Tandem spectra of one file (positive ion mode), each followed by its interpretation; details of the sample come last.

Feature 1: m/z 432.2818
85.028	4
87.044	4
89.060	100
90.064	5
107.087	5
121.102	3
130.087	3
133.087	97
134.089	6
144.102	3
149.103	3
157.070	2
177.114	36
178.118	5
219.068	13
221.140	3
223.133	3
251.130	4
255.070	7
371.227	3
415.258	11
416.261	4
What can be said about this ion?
[M+NH4]+ of C18H38O10, probably Nonaethylene glycol, OCCOCCOCCOCCOCCOCCOCCOCCOCCO. Class: Organooxygen compounds. (p = 0.85). It comes off at 3.0 min.
Candidates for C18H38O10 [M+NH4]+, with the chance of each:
Nonaethylene glycol, OCCOCCOCCOCCOCCOCCOCCOCCOCCO (0.85)
other (0.15)
Peaks:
415.258 C18H39O10+
177.114 C8H17O4+ (piece *CCOCCOCCOCCO)
133.087 C6H13O3+ (piece *CCOCCOCCO)
107.087 C8H11+
89.060 C4H9O2+ (piece *CCOCCO)
85.028 C4H5O2+

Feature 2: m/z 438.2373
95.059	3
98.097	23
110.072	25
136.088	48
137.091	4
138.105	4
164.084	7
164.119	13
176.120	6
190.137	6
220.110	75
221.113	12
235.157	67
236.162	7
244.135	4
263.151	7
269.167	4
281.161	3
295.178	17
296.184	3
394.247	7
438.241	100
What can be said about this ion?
Precursor loses C8H13NO5 to 235.157. Low-mass fragments fit 98.097 C6H12N+. It comes off at 3.0 min.

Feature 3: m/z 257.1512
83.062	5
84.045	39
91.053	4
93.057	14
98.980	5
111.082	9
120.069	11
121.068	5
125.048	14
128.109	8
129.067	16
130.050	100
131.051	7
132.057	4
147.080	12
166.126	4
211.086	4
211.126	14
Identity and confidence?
Ion formula probably C12H21N2O4+. (p = 0.60). It comes off at 3.0 min.
Candidates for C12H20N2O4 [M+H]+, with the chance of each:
5-amino-2-(hept-2-enoylamino)-5-oxopentanoic acid, CCCCC=CC(=O)NC(CCC(N)=O)C(=O)O (in silico) (0.11)
N(2)-[(2E)-3-methylhex-2-enoyl]-glutamine, CCCC(C)=CC(=O)NC(CCC(N)=O)C(=O)O (0.04)
other (0.85)
Peaks:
147.080 C10H11O+
130.050 C5H8NO3+
129.067 C5H9N2O2+
128.109 C7H14NO+
111.082 C7H11O+
84.045 C4H6NO+
83.062 C4H7N2+

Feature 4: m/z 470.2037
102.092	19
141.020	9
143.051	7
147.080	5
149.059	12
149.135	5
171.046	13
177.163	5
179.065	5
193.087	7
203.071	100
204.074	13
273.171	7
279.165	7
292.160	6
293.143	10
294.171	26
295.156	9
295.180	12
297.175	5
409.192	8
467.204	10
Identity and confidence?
Ion formula probably C22H32NO10+. A better scan would help confirm this. (p = 0.74). It comes off at 3.1 min.
Peaks:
409.192 C21H29O8+
295.156 C16H23O5+
294.171 C16H24NO4+
273.171 C14H25O5+
203.071 C12H11O3+
193.087 C11H13O3+
171.046 C11H7O2+
149.135 C11H17+
147.080 C10H11O+
143.051 C10H7O+
141.020 C6H5O4+
102.092 C5H12NO+

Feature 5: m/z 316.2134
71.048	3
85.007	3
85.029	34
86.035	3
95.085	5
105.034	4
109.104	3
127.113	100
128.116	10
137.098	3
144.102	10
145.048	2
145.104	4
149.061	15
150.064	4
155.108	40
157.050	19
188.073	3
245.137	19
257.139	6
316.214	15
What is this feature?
A weak lead: CAR 9:1;O, C16H29NO5, [M+H]+. (p = 0.66). It comes off at 3.2 min.
Peaks:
316.214 precursor
257.139 C13H21O5+
157.050 C7H9O4+
155.108 C9H15O2+
149.061 C9H9O2+
144.102 C7H14NO2+
127.113 C8H15O+
105.034 C7H5O+
95.085 C7H11+
85.029 C4H5O2+

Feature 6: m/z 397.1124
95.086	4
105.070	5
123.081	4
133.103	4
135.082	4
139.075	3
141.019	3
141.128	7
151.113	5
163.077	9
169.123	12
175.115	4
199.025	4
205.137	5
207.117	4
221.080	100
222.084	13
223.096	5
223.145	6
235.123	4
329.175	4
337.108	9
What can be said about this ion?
C16H22NaO10+; most likely C16H22O10 as [M+Na]+. No structure assigned. A better scan would help confirm this. (p = 0.80). It comes off at 3.2 min.
Peaks:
221.080 C10H14NaO4+
169.123 C10H17O2+
163.077 C10H11O2+
151.113 C10H15O+
141.128 C9H17O+

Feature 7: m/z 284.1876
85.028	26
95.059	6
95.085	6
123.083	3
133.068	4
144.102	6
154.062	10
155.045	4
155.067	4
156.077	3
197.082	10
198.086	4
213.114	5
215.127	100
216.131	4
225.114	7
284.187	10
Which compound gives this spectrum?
The ion is C15H26NO4+. A better scan would help confirm this. It comes off at 3.3 min.

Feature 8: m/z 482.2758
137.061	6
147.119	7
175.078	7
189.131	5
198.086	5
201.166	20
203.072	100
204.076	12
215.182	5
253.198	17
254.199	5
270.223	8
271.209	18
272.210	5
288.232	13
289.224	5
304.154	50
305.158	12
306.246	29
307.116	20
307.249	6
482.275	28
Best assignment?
C25H40NO8+; most likely C25H39NO8 as [M+H]+. No structure assigned. Class: Steroids and steroid derivatives. (p = 0.87). It comes off at 3.3 min.
Peaks:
482.275 precursor
306.246 C19H32NO2+
304.154 C17H22NO4+
288.232 C19H30NO+
271.209 C19H27O+
270.223 C19H28N+
253.198 C19H25+
215.182 C16H23+
203.072 C12H11O3+
201.166 C15H21+
189.131 C13H17O+
175.078 C11H11O2+
147.119 C11H15+
137.061 C8H9O2+

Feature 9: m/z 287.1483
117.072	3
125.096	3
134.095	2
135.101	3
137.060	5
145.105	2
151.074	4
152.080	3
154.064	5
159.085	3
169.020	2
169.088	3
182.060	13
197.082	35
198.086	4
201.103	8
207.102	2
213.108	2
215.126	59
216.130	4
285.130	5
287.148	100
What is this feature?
C12H24NaO6+; most likely C12H24O6 as [M+Na]+. No structure assigned. A better scan would help confirm this. (p = 0.92). It comes off at 3.3 min.
Candidates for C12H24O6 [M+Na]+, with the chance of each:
3-[2-[2-(2-propoxyethoxy)ethoxy]ethoxy]propanoic acid, CCCOCCOCCOCCOCCC(=O)O (0.24)
CC(O)COC(C)COC(C)COC(C)C(=O)O (in silico) (0.05)
other (0.71)
Peaks:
287.148 precursor
215.126 C9H20NaO4+
169.088 C9H13O3+
151.074 C7H12NaO2+
137.060 C8H9O2+
135.101 C6H15O3+
117.072 C9H9+

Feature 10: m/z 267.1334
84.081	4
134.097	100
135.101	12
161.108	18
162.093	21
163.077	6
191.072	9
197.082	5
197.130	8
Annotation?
C13H19N2O4+; most likely C13H18N2O4 as [M+H]+. No structure assigned. Class: Carboxylic acids and derivatives. A better scan would help confirm this. (p = 0.82). It comes off at 3.3 min.
Candidates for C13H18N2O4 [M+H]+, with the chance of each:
CC(=O)NC(CCCCn1cccc1C=O)C(=O)O (in silico) (0.16)
other (0.84)
Peaks:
197.130 C10H17N2O2+
197.082 C10H13O4+
191.072 C11H11O3+
163.077 C10H11O2+
162.093 C10H12NO+
161.108 C10H13N2+
134.097 C9H12N+
84.081 C5H10N+

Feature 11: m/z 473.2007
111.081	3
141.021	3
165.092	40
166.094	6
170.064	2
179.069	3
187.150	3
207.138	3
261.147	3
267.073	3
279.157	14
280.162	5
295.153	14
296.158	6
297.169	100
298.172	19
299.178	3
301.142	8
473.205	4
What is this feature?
C20H34NaO11+; most likely C20H34O11 as [M+Na]+. No structure assigned. A better scan would help confirm this. (p = 0.74). It comes off at 3.4 min.
Peaks:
473.205 precursor
301.142 C18H21O4+
297.169 C14H26NaO5+
295.153 C14H24NaO5+
279.157 C14H24NaO4+
165.092 C10H13O2+

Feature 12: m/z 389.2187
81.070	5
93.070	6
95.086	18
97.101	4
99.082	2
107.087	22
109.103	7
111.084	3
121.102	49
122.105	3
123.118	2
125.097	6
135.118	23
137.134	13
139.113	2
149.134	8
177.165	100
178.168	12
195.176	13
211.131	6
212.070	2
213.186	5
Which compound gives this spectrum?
C19H33O8+; most likely C19H32O8 as [M+H]+. No structure assigned. (p = 0.84). It comes off at 3.5 min.
Peaks:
213.186 C13H25O2+
195.176 C13H23O+
177.165 C13H21+
149.134 C11H17+
137.134 C10H17+
135.118 C10H15+
125.097 C8H13O+
121.102 C9H13+
109.103 C8H13+
107.087 C8H11+
97.101 C7H13+
95.086 C7H11+
93.070 C7H9+
81.070 C6H9+

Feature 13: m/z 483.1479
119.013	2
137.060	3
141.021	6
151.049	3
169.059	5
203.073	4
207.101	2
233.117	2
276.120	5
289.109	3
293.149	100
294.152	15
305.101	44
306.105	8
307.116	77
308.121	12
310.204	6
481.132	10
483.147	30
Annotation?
Precursor loses C6H8O6 to 307.116. Ranked ion formulas (unconfirmed): C21H27N2O9S+ (98% of fragment height). It comes off at 3.5 min.

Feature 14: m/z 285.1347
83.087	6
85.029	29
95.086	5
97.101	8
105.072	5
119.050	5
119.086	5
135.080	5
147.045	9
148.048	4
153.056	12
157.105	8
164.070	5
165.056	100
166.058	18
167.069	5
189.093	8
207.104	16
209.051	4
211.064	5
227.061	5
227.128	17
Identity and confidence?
C14H21O6+; most likely C14H20O6 as [M+H]+. No structure assigned. (p = 0.83). It comes off at 3.5 min.
Peaks:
227.128 C12H19O4+
211.064 C10H11O5+
207.104 C12H15O3+
189.093 C12H13O2+
165.056 C9H9O3+
153.056 C8H9O3+
147.045 C9H7O2+
135.080 C9H11O+
119.086 C9H11+
119.050 C8H7O+
105.072 C8H9+
97.101 C7H13+
95.086 C7H11+
85.029 C4H5O2+
83.087 C6H11+

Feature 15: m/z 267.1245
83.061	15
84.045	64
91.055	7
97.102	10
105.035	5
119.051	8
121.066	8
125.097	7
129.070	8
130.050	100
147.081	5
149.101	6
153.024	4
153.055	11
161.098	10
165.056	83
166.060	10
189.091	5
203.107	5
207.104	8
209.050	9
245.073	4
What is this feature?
The ion is C14H19O5+. This ion alone may not settle the call. Some main peaks are unassigned, so the spectrum may be mixed. It comes off at 3.5 min.

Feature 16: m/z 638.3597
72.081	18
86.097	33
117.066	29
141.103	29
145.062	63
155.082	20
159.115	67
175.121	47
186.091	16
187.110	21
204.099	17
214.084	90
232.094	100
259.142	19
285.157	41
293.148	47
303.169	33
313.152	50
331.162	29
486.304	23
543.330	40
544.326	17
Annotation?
Low-mass fragments fit 86.097 C5H12N+, 72.081 C4H10N+. Often a marker: 86.097 (leucine or isoleucine immonium); isomers are possible. It comes off at 3.5 min.

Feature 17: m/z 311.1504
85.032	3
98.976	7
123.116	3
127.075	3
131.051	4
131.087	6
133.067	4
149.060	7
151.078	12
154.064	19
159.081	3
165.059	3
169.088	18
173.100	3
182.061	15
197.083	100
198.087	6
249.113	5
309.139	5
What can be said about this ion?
C16H23O6+; most likely C16H22O6 as [M+H]+. No structure assigned. (p = 0.75). It comes off at 3.6 min.
Candidates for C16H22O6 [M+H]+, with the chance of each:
COC1=C(OC)C(=O)C(CCC(C)CCC(=O)O)=C(C)C1=O (0.23)
COc1c(O)c(C)c2c(c1OC)OC(C)(CCC(=O)O)CC2 (0.14)
other (0.63)
Peaks:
249.113 C14H17O4+
197.083 C10H13O4+
169.088 C9H13O3+
151.078 C9H11O2+
149.060 C9H9O2+
131.087 C10H11+
131.051 C9H7O+

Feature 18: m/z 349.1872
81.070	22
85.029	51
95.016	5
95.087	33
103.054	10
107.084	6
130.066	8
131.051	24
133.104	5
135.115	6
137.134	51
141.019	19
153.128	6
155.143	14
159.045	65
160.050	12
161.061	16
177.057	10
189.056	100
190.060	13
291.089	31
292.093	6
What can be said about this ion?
C16H29O8+; most likely C16H28O8 as [M+H]+. No structure assigned. (p = 0.77). It comes off at 3.6 min.
Peaks:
189.056 C11H9O3+
177.057 C10H9O3+
161.061 C10H9O2+
159.045 C10H7O2+
155.143 C10H19O+
153.128 C10H17O+
141.019 C6H5O4+
137.134 C10H17+
131.051 C9H7O+
103.054 C8H7+
95.087 C7H11+
85.029 C4H5O2+
81.070 C6H9+

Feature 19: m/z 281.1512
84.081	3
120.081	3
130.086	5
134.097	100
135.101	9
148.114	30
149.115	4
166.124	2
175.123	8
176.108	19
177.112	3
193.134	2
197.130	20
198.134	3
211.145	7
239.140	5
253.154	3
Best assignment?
C14H21N2O4+; most likely C14H20N2O4 as [M+H]+. No structure assigned. (p = 0.83). It comes off at 3.6 min.
Candidates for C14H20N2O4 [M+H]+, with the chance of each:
CC(=O)NC(CCCCn1c(C)ccc1C=O)C(=O)O (in silico) (0.17)
other (0.83)
Peaks:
239.140 C12H19N2O3+
211.145 C11H19N2O2+
197.130 C10H17N2O2+
176.108 C11H14NO+
175.123 C11H15N2+
148.114 C10H14N+
134.097 C9H12N+
130.086 C6H12NO2+

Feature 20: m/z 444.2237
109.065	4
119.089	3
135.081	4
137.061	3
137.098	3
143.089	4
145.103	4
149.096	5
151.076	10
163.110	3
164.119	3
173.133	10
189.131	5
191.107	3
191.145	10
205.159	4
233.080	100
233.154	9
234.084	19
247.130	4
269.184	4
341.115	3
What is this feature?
Ion formula probably C21H34NO9+. A better scan would help confirm this. It comes off at 3.7 min.

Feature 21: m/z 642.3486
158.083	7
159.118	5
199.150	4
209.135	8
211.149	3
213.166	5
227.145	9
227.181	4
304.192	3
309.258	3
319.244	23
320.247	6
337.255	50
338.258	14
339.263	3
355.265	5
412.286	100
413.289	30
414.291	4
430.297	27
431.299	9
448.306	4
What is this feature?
[M+H]+ of C32H51NO12; a weak lead is CC(CCC(=O)NCC(=O)O)C1CCC2C3C(O)CC4CC(OC5OC(C(=O)O)C(O)C(O)C5O)CCC4(C)C3CC(O)C12C or something close to it. (p = 0.52). It comes off at 3.8 min.
Candidates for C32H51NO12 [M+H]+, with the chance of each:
CC(CCC(=O)NCC(=O)O)C1CCC2C3C(O)CC4CC(OC5OC(C(=O)O)C(O)C(O)C5O)CCC4(C)C3CC(O)C12C (0.41)
CC(CCC(=O)NCC(=O)O)C1CCC2C3C(O)CC4CC(O)CCC4(C)C3CC(OC3OC(C(=O)O)C(O)C(O)C3O)C12C (in silico) (0.04)
CC(CCC(=O)NCC(=O)O)C1CCC2C3CCC4CC(OC5OC(C(=O)O)C(O)C(O)C5O)CC(O)C4(C)C3CC(O)C12C (0.04)
other (0.51)
Peaks:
430.297 C26H40NO4+
412.286 C26H38NO3+
355.265 C24H35O2+
337.255 C24H33O+
319.244 C24H31+
227.145 C16H19O+
213.166 C16H21+
209.135 C16H17+
199.150 C15H19+
159.118 C12H15+
158.083 C7H12NO3+

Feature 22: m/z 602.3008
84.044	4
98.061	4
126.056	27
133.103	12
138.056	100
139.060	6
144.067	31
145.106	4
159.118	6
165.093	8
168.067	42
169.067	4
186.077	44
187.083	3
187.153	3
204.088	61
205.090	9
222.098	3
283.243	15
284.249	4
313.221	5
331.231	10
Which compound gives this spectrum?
Ion formula probably C29H48NO10S+. (p = 0.61). It comes off at 3.9 min.
Peaks:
283.243 C21H31+
204.088 C8H14NO5+
186.077 C8H12NO4+
169.067 C12H9O+
168.067 C8H10NO3+
165.093 C10H13O2+
159.118 C12H15+
144.067 C6H10NO3+
138.056 C7H8NO2+
133.103 C10H13+
126.056 C6H8NO2+

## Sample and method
Sample origin: Homo sapiens
Instrument: maXis
Preparation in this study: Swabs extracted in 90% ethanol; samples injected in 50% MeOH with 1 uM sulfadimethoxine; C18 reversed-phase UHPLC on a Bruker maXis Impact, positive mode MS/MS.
Sample: clinical group: pregnant; method: C18 RP-UHPLC, positive, Bruker maXis Impact; material: urine; treatment: after probiotic supplement
Dataset: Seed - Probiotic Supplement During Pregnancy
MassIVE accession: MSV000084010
